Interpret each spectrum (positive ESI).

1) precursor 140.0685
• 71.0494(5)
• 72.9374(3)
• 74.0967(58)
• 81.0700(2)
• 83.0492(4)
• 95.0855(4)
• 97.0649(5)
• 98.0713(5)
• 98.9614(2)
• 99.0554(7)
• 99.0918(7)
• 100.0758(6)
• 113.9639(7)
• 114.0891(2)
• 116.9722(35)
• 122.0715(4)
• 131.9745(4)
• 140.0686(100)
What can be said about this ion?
Low-mass fragments fit 100.0758 C5H10NO+, 99.0554 C4H7N2O+, 98.0713 C4H8N3+, 71.0494 C4H7O+. tR 4.7 min.

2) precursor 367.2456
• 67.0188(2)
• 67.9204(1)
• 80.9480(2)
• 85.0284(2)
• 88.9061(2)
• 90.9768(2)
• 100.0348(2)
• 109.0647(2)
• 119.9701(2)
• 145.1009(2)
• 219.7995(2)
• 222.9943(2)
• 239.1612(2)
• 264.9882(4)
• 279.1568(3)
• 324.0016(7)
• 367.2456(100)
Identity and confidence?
Tentative composition C19H36NaO5+. A better scan would help confirm this. tR 4.8 min.

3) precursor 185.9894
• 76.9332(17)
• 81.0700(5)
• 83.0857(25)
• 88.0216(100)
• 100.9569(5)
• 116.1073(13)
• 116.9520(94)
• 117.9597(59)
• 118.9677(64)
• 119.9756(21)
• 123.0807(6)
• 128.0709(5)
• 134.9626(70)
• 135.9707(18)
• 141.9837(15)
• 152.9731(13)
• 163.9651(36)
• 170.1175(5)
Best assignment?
Likely inorganic or metal-containing ion. Estimated probability 0.80. tR 4.9 min.

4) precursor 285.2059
• 57.0704(39) [C4H9+]
• 67.0546(39) [C5H7+]
• 69.0703(45) [C5H9+]
• 71.0858(40) [C5H11+]
• 81.0700(58) [C6H9+]
• 93.0699(41) [C7H9+ loss of C9H20O4]
• 95.0856(59) [C7H11+ loss of C9H18O4]
• 107.0858(44) [C8H11+ loss of C8H18O4]
• 109.1015(52) [C8H13+ loss of C8H16O4]
• 121.1015(63) [C9H13+ loss of C7H16O4]
• 123.1171(34) [C9H15+ loss of C7H14O4]
• 133.1015(45) [C10H13+ loss of C6H16O4]
• 147.1172(42) [C11H15+ loss of C5H14O4]
• 203.1799(37) [C15H23+ loss of CH6O4]
• 221.1902(33) [C15H25O+ loss of CH2O2 + H2O]
• 249.1844(72)
• 251.2005(96)
• 285.2063(100) [C16H29O4+ (precursor)]
Annotation?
The ion is C16H29O4+. Estimated probability 1.00. tR 4.9 min.

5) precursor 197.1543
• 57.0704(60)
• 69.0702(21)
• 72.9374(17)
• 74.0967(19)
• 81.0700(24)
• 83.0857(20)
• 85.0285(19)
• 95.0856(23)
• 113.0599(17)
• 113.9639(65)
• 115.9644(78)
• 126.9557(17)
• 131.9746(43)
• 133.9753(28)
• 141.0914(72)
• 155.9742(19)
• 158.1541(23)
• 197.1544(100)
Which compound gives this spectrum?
Tentative composition C12H21O2+. tR 4.9 min.

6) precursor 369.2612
• 59.0609(2)
• 69.0701(1) [C5H9+]
• 74.0967(2)
• 81.0702(3) [C6H9+]
• 83.0856(3) [C6H11+]
• 95.0857(4) [C7H11+]
• 97.0651(2) [C6H9O+]
• 101.0711(2)
• 109.0261(2) [C4H6NaO2+]
• 109.1016(1) [C8H13+]
• 119.0855(2) [C9H11+]
• 121.1018(2) [C9H13+]
• 125.0214(11) [C4H6NaO3+]
• 140.9560(1)
• 197.0792(3) [C8H14NaO4+ loss of C11H24O]
• 281.1725(3) [C14H26NaO4+ loss of C5H12O]
• 324.3268(2)
• 369.2614(100) [C19H38NaO5+ (precursor)]
Which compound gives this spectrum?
Tentative composition C19H38NaO5+. This ion alone may not settle the call. Estimated probability 0.68. tR 5.0 min.

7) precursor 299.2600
• 57.0704(23) [C4H9+]
• 67.0546(23) [C5H7+]
• 69.0702(26) [C5H9+]
• 71.0858(18) [C5H11+]
• 81.0701(42) [C6H9+]
• 83.0857(23) [C6H11+]
• 85.0649(16) [C5H9O+]
• 93.0700(20) [C7H9+]
• 95.0856(42) [C7H11+]
• 97.1013(22) [C7H13+]
• 107.0856(14) [C8H11+ loss of C10H24O3]
• 109.1014(27) [C8H13+ loss of C10H22O3]
• 119.0857(14) [C9H11+ loss of C9H24O3]
• 121.1015(23) [C9H13+ loss of C9H22O3]
• 135.1172(16) [C10H15+ loss of C8H20O3]
• 263.2007(22)
• 265.2163(64) [C17H29O2+ loss of CH6O]
• 282.2792(100)
What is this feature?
The ion is C18H35O3+. Estimated probability 1.00. tR 5.0 min.

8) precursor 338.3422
• 55.0547(40) [C4H7+]
• 57.0704(61) [C4H9+]
• 69.0702(97) [C5H9+]
• 71.0859(47) [C5H11+]
• 81.0701(55) [C6H9+]
• 83.0857(100) [C6H11+]
• 89.0598(29)
• 93.0700(30) [C7H9+]
• 95.0856(83) [C7H11+]
• 97.1013(71) [C7H13+]
• 107.0856(33) [C8H11+]
• 109.1014(41) [C8H13+]
• 111.1170(35) [C8H15+]
• 121.1015(48) [C9H13+]
• 135.1171(43) [C10H15+]
• 149.1327(27) [C11H17+ loss of C11H27NO]
• 277.2169(48)
• 338.3416(82) [C22H44NO+ (precursor)]
Best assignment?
C22H44NO+; most likely C22H43NO as [M+H]+. No structure assigned. Class: Fatty Acyls. Estimated probability 0.90. tR 5.0 min.

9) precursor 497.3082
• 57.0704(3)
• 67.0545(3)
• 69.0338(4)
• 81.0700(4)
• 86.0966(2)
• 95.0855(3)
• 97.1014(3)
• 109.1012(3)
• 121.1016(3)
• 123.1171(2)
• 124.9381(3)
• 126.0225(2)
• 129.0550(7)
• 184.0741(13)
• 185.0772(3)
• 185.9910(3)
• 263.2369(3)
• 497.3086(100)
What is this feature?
Low-mass fragments fit 129.0550 C6H9O3+, 123.1171 C9H15+, 121.1016 C9H13+, 109.1012 C8H13+, 97.1014 C7H13+, 95.0855 C7H11+, 86.0966 C5H12N+, 81.0700 C6H9+, 69.0338 C4H5O+, 67.0545 C5H7+, 57.0704 C4H9+. tR 5.1 min.

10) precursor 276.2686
• 57.0703(2) [C4H9+]
• 67.0545(3) [C5H7+]
• 81.0701(4) [C6H9+ loss of C13H25N]
• 90.9767(1)
• 93.0699(2) [C7H9+ loss of C12H25N]
• 95.0855(3) [C7H11+ loss of C12H23N]
• 107.0854(2) [C8H11+ loss of C11H23N]
• 109.1013(2) [C8H13+ loss of C11H21N]
• 119.0857(2) [C9H11+ loss of C10H23N]
• 121.1015(2) [C9H13+ loss of C10H21N]
• 133.1014(3) [C10H13+ loss of C9H21N]
• 135.1171(2) [C10H15+ loss of C9H19N]
• 147.1170(1) [C11H15+ loss of C8H19N]
• 149.1326(2) [C11H17+ loss of C8H17N]
• 179.1069(1)
• 235.1690(7)
• 249.2214(2)
• 276.2686(100) [C19H34N+ (precursor)]
Annotation?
Tentative composition C19H34N+. Estimated probability 0.69. tR 5.2 min.

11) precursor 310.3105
• 55.0548(22) [C4H7+]
• 57.0704(40) [C4H9+]
• 60.0448(26) [C2H6NO+]
• 67.0546(19) [C5H7+]
• 69.0702(39) [C5H9+]
• 71.0858(43) [C5H11+]
• 81.0700(30) [C6H9+]
• 83.0857(46) [C6H11+]
• 85.1013(20) [C6H13+]
• 95.0856(38) [C7H11+]
• 97.1013(33) [C7H13+]
• 109.1013(22) [C8H13+]
• 121.0288(26)
• 167.0342(22)
• 268.3000(39) [C18H38N+ loss of C2H2O]
• 275.2006(23)
• 279.2318(20)
• 310.3105(100) [C20H40NO+ (precursor)]
Which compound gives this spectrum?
Tentative composition C20H40NO+. Estimated probability 0.81. tR 5.2 min.

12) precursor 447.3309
• 57.0340(14) [C3H5O+]
• 69.0338(95) [C4H5O+]
• 69.0702(16) [C5H9+]
• 81.0336(41) [C5H5O+]
• 81.0700(20) [C6H9+]
• 83.0493(35) [C5H7O+]
• 83.0856(21) [C6H11+]
• 85.0285(20) [C4H5O2+]
• 95.0855(22) [C7H11+]
• 99.0441(15) [C5H7O2+]
• 111.0442(26) [C6H7O2+]
• 121.1014(24) [C9H13+]
• 129.0549(100) [C6H9O3+]
• 135.1172(17) [C10H15+]
• 147.0657(30) [C6H11O4+]
• 247.2421(15)
• 265.2527(24) [C18H33O+ loss of C6H14O6]
• 411.3102(38) [C24H43O5+ loss of 2 H2O]
What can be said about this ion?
C24H47O7+; most likely C24H46O7 as [M+H]+. No structure assigned. Class: Fatty Acyls. Estimated probability 0.99. tR 5.2 min.

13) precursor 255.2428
• 57.0704(26) [C4H9+ loss of C11H22N2O]
• 69.0702(16) [C5H9+ loss of C10H22N2O]
• 71.0858(8) [C5H11+ loss of C10H20N2O]
• 74.0968(8) [C4H12N+ loss of C11H19NO]
• 81.0701(12) [C6H9+ loss of C9H22N2O]
• 83.0856(13) [C6H11+ loss of C9H20N2O]
• 93.0700(7) [C7H9+ loss of C8H22N2O]
• 95.0856(13) [C7H11+ loss of C8H20N2O]
• 97.1013(14) [C7H13+ loss of C8H18N2O]
• 107.0857(11) [C8H11+ loss of C7H20N2O]
• 109.1015(12) [C8H13+ loss of C7H18N2O]
• 121.1015(10) [C9H13+ loss of C6H18N2O]
• 130.1595(100) [C8H20N+ loss of C7H11NO]
• 131.1628(12)
• 156.1385(10) [C9H18NO+ loss of C6H13N]
• 219.2109(8)
• 237.1489(8)
• 255.2424(33) [C15H31N2O+ (precursor)]
Best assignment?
C15H31N2O+; most likely C15H30N2O as [M+H]+. No structure assigned. Estimated probability 0.77. tR 5.2 min.

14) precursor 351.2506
• 57.0704(5) [C4H9+]
• 69.0451(4)
• 69.0702(2) [C5H9+]
• 80.9479(3)
• 81.0700(4) [C6H9+]
• 83.0857(3) [C6H11+]
• 89.0599(7)
• 95.0856(4) [C7H11+]
• 109.0650(5) [C7H9O+]
• 109.1014(3) [C8H13+]
• 121.0288(2)
• 151.1120(15) [C10H15O+]
• 179.0342(7)
• 181.0473(3) [C7H10NaO4+ loss of C12H26]
• 195.1234(4)
• 196.0612(2)
• 316.1035(3)
• 351.2507(100) [C19H36NaO4+ (precursor)]
Identity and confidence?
Tentatively the lipid MG 16:1 (C19H36O4, [M+Na]+). Estimated probability 0.56. tR 5.2 min.

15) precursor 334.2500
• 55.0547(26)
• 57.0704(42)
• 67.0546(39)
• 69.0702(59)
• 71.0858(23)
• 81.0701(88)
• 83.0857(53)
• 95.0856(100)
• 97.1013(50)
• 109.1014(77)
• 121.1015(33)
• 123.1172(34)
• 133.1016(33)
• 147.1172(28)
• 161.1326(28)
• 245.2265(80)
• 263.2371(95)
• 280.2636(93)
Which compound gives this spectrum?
Low-mass fragments fit 161.1326 C12H17+, 147.1172 C11H15+, 133.1016 C10H13+, 123.1172 C9H15+, 121.1015 C9H13+, 109.1014 C8H13+, 97.1013 C7H13+, 95.0856 C7H11+, 83.0857 C6H11+, 81.0701 C6H9+, 71.0858 C5H11+, 69.0702 C5H9+, 67.0546 C5H7+, 57.0704 C4H9+, 55.0547 C4H7+. tR 5.3 min.

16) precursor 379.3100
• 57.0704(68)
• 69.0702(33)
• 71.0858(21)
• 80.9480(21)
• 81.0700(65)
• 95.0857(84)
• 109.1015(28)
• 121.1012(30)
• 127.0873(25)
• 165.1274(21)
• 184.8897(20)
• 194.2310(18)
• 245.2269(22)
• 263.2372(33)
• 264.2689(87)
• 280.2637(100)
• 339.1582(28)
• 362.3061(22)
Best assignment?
Low-mass fragments fit 165.1274 C11H17O+, 127.0873 C6H11N2O+, 121.1012 C9H13+, 109.1015 C8H13+, 95.0857 C7H11+, 81.0700 C6H9+, 71.0858 C5H11+, 69.0702 C5H9+, 57.0704 C4H9+. tR 5.3 min.

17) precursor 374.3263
• 57.0704(55) [C4H9+]
• 67.0546(44) [C5H7+]
• 69.0702(83) [C5H9+]
• 71.0859(36) [C5H11+]
• 81.0701(86) [C6H9+]
• 83.0857(81) [C6H11+]
• 85.1013(40) [C6H13+]
• 93.0700(32) [C7H9+]
• 95.0856(92) [C7H11+]
• 97.1013(78) [C7H13+]
• 98.1047(35)
• 107.0859(31) [C8H11+]
• 109.1015(45) [C8H13+]
• 121.1015(41) [C9H13+]
• 135.1172(38) [C10H15+]
• 163.0755(100)
• 300.2620(37)
• 356.2880(74)
Which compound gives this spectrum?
C21H44NO4+; most likely C21H40O4 as [M+NH4]+. No structure assigned. Estimated probability 0.95. tR 5.3 min.

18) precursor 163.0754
• 105.0337(100) [C7H5O+ loss of C3H6O]
• 106.0371(7)
• 122.0714(2)
• 123.0919(2)
• 147.0923(1)
• 163.0755(27) [C10H11O2+ (precursor)]
Identity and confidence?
C10H11O2+; most likely C10H10O2 as [M+H]+. No structure assigned. Estimated probability 0.89. tR 5.3 min.
Structure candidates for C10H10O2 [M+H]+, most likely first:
- Allyl benzoate, C=CCOC(=O)c1ccccc1 0.34
- Benzoylacetone, CC(=O)CC(=O)c1ccccc1 0.08
- 1-(7-methoxycyclohepta-1,3,4,6-tetraen-1-yl)ethanone, COC1=CC=C=CC=C1C(C)=O 0.05
- something else 0.53

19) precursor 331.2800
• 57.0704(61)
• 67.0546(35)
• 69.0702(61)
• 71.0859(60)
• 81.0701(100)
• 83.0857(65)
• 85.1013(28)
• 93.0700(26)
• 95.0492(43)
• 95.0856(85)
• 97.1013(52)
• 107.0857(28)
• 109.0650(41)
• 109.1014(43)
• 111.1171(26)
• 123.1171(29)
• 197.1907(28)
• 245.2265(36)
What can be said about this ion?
Low-mass fragments fit 123.1171 C9H15+, 111.1171 C8H15+, 109.1014 C8H13+, 109.0650 C7H9O+, 107.0857 C8H11+, 97.1013 C7H13+, 95.0856 C7H11+, 95.0492 C6H7O+, 93.0700 C7H9+, 85.1013 C6H13+, 83.0857 C6H11+, 81.0701 C6H9+, 71.0859 C5H11+, 69.0702 C5H9+, 67.0546 C5H7+, 57.0704 C4H9+. tR 5.4 min.

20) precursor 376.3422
• 55.0547(19) [C4H7+]
• 57.0704(23) [C4H9+]
• 62.0605(50) [C2H8NO+]
• 67.0546(22) [C5H7+]
• 69.0702(44) [C5H9+]
• 81.0701(100) [C6H9+]
• 83.0858(51) [C6H11+]
• 85.0651(17) [C5H9O+]
• 88.1122(49) [C5H14N+]
• 93.0368(85)
• 95.0856(86) [C7H11+]
• 97.1014(19) [C7H13+]
• 109.1014(26) [C8H13+]
• 135.1172(19) [C10H15+]
• 153.0523(22)
• 165.1280(18) [C11H17O+]
• 205.0863(19)
• 337.2351(24)
What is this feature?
Tentative composition C21H46NO4+. Estimated probability 0.57. tR 5.4 min.

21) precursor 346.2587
• 57.0704(66) [C4H9+]
• 67.0546(58) [C5H7+]
• 71.0495(59) [C4H7O+]
• 71.0858(32) [C5H11+]
• 79.0544(33) [C6H7+]
• 81.0336(48) [C5H5O+]
• 81.0701(100) [C6H9+]
• 85.0285(48) [C4H5O2+]
• 93.0700(52) [C7H9+]
• 95.0492(65) [C6H7O+]
• 95.0856(67) [C7H11+]
• 99.0441(38) [C5H7O2+]
• 107.0493(30) [C7H7O+]
• 109.0651(36) [C7H9O+]
• 109.1014(43) [C8H13+]
• 112.0996(38)
• 121.0651(36) [C8H9O+]
• 155.0705(48) [C8H11O3+ loss of C10H25NO2]
Which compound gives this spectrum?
C18H36NO5+; most likely C18H32O5 as [M+NH4]+. No structure assigned. A better scan would help confirm this. Estimated probability 0.81. tR 5.4 min.

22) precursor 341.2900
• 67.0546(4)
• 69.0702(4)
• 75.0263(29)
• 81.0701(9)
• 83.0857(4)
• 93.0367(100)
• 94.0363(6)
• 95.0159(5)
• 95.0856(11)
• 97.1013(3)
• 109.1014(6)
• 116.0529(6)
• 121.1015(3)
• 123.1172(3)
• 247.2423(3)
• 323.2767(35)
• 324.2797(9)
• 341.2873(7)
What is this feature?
Low-mass fragments fit 109.1014 C8H13+, 95.0856 C7H11+, 81.0701 C6H9+. tR 5.4 min.

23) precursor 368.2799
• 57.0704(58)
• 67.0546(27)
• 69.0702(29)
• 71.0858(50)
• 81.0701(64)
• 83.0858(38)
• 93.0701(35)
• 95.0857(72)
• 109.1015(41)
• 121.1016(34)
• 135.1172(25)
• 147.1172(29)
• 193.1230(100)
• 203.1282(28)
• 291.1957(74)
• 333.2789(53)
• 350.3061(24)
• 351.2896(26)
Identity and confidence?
Candidate ion formulas, none certain: C21H38NO4+ (86% of fragment height). Assuming C21H38NO4+: assigned ions: 291.1957 C18H27O3+, 203.1282 C10H19O4+, 193.1230 C12H17O2+, 147.1172 C11H15+, 135.1172 C10H15+, 121.1016 C9H13+, 109.1015 C8H13+, 95.0857 C7H11+, 93.0701 C7H9+, 83.0858 C6H11+, 81.0701 C6H9+, 71.0858 C5H11+, 69.0702 C5H9+, 67.0546 C5H7+, 57.0704 C4H9+. tR 5.5 min.

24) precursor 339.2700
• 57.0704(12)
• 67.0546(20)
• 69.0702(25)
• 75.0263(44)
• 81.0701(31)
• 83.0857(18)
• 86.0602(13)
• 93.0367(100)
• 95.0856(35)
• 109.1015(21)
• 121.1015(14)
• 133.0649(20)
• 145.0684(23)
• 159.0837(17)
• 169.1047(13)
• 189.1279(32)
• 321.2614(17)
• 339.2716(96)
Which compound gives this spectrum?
Low-mass fragments fit 121.1015 C9H13+, 109.1015 C8H13+, 95.0856 C7H11+, 86.0602 C4H8NO+, 83.0857 C6H11+, 81.0701 C6H9+, 69.0702 C5H9+, 67.0546 C5H7+, 57.0704 C4H9+. tR 5.5 min.

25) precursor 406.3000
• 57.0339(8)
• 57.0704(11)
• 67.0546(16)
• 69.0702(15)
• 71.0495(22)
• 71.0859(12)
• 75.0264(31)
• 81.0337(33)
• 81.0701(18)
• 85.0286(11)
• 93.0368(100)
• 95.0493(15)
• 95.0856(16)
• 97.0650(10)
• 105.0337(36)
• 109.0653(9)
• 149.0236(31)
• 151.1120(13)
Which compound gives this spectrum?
Low-mass fragments fit 151.1120 C10H15O+, 109.0653 C7H9O+, 97.0650 C6H9O+, 95.0856 C7H11+, 95.0493 C6H7O+, 85.0286 C4H5O2+, 81.0701 C6H9+, 81.0337 C5H5O+, 71.0859 C5H11+, 71.0495 C4H7O+, 69.0702 C5H9+, 67.0546 C5H7+, 57.0704 C4H9+, 57.0339 C3H5O+. Candidate ion formulas, none certain: C21H44NO4S+ (100% of fragment height). tR 5.5 min.

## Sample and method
Source: Mus musculus
Mass spectrometer: Q Exactive
Sample metadata: material: blood plasma; time: 10 weeks
Data set: 2018 Mouse intermittent hypoxia (IH) - Blood plasma
